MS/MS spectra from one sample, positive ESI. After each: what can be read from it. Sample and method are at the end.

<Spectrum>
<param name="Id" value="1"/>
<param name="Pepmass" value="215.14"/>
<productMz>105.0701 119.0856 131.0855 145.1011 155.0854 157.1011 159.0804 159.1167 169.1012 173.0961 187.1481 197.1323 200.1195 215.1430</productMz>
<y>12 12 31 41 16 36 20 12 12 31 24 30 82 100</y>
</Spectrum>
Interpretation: Fragments with one fitting formula: 169.1012 C13H13+, 157.1011 C12H13+, 155.0854 C12H11+, 119.0856 C9H11+, 105.0701 C8H9+. tR 3.0 min.

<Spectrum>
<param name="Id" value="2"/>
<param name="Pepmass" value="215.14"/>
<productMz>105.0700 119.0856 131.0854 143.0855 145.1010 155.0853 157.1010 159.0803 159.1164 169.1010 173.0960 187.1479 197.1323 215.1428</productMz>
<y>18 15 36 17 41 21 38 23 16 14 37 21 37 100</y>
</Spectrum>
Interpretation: Fragments with one fitting formula: 169.1010 C13H13+, 157.1010 C12H13+, 155.0853 C12H11+, 143.0855 C11H11+, 119.0856 C9H11+, 105.0700 C8H9+. tR 2.9 min.

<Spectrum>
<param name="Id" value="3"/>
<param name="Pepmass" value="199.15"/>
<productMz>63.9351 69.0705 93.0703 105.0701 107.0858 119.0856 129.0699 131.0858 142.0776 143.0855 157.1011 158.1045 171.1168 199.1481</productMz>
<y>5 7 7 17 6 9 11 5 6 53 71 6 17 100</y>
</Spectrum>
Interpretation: Fragments with one fitting formula: 171.1168 C13H15+, 157.1011 C12H13+, 143.0855 C11H11+, 131.0858 C10H11+, 129.0699 C10H9+, 119.0856 C9H11+, 107.0858 C8H11+, 105.0701 C8H9+, 93.0703 C7H9+. tR 2.9 min.

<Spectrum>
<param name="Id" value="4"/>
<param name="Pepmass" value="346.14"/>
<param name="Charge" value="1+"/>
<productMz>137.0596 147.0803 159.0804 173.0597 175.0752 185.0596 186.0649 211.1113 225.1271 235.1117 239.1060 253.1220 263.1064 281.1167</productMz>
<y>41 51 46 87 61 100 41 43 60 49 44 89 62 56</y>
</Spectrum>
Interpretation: No annotation. tR 2.9 min.

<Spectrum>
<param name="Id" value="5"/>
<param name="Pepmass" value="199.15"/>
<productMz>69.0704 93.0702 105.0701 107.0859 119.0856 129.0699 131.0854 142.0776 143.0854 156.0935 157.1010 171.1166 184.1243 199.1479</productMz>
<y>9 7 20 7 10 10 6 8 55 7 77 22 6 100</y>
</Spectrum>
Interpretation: Fragments with one fitting formula: 129.0699 C10H9+, 119.0856 C9H11+, 107.0859 C8H11+, 105.0701 C8H9+, 93.0702 C7H9+, 69.0704 C5H9+. tR 3.0 min.

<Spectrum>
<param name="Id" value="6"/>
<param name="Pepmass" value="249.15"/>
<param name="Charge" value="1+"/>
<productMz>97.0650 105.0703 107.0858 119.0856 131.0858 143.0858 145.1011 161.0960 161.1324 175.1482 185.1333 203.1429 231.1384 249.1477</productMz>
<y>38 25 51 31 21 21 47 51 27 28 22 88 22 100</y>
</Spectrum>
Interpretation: Fragments with one fitting formula: 161.1324 C12H17+, 143.0858 C11H11+, 131.0858 C10H11+, 119.0856 C9H11+, 107.0858 C8H11+, 105.0703 C8H9+, 97.0650 C6H9O+. tR 3.0 min.

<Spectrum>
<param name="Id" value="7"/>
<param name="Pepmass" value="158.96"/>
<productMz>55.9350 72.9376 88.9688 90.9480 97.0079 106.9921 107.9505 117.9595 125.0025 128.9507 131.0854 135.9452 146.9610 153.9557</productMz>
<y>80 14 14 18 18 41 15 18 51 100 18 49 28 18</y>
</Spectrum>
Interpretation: Reads as inorganic or metal-containing ion. tR 2.8 min.

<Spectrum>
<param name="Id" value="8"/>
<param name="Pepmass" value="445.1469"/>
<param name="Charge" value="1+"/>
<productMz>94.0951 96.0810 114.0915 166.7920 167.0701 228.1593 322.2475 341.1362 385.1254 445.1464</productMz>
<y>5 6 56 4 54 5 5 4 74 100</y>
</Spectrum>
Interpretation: Fragments with one fitting formula: 114.0915 C6H12NO+, 96.0810 C6H10N+. tR 3.0 min.

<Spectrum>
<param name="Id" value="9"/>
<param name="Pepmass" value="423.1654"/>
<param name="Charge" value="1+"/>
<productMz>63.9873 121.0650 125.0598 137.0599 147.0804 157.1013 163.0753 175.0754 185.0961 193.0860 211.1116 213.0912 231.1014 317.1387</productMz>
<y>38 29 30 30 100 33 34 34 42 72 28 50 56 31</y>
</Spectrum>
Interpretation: Fragments with one fitting formula: 157.1013 C12H13+, 137.0599 C8H9O2+, 125.0598 C7H9O2+, 121.0650 C8H9O+. tR 2.9 min.

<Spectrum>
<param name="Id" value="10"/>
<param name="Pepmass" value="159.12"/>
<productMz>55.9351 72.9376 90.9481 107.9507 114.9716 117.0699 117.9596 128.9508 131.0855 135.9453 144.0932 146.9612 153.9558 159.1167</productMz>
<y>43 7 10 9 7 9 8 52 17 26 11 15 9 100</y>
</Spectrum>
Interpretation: Unknown. tR 2.8 min.

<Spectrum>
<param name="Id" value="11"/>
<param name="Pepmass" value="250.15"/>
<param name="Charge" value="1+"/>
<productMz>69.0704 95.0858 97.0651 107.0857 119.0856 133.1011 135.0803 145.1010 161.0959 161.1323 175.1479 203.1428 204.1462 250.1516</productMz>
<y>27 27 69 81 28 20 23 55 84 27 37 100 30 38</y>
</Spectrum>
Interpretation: Unknown. tR 2.7 min.

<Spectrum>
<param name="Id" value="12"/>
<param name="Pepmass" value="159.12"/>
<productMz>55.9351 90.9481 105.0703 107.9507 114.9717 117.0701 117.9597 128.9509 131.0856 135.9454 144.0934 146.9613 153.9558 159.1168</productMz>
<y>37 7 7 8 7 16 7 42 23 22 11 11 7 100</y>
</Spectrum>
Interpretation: Unknown. tR 2.9 min.

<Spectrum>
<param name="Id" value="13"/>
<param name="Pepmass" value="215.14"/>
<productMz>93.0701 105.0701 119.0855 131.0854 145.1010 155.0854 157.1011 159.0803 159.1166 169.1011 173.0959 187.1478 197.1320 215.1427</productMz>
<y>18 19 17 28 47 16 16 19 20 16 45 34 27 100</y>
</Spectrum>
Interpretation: Fragments with one fitting formula: 169.1011 C13H13+, 157.1011 C12H13+, 155.0854 C12H11+, 119.0855 C9H11+, 105.0701 C8H9+, 93.0701 C7H9+. tR 2.8 min.

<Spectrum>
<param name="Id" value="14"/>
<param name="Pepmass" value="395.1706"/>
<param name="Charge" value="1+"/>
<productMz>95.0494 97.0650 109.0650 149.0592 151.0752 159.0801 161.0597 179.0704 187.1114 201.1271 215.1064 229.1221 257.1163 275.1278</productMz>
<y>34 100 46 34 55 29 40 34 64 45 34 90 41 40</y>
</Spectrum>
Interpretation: Fragments with one fitting formula: 109.0650 C7H9O+, 97.0650 C6H9O+, 95.0494 C6H7O+. tR 2.9 min.

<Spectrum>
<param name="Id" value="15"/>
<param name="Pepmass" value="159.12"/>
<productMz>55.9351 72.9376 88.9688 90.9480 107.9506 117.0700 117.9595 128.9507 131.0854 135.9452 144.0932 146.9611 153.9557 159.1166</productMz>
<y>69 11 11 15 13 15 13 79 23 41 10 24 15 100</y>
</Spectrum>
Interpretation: No annotation. tR 3.0 min.

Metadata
Species: Euphorbiaceae
Mass spectrometer: Q-Exactive Plus
Preparation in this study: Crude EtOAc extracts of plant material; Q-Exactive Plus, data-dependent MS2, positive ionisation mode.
Study design: A collection of crude ethyl acetate extracts from New Caledonian Euphorbiaceae plant species, profiled by untargeted LC-MS/MS for natural product discovery and molecular networking. Each run is a different plant sample, so there is no designed comparison between conditions.
Sample: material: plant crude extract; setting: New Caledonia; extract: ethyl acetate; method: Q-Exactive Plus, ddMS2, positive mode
Title: New Caledonian Euphorbiaceae part1
Repository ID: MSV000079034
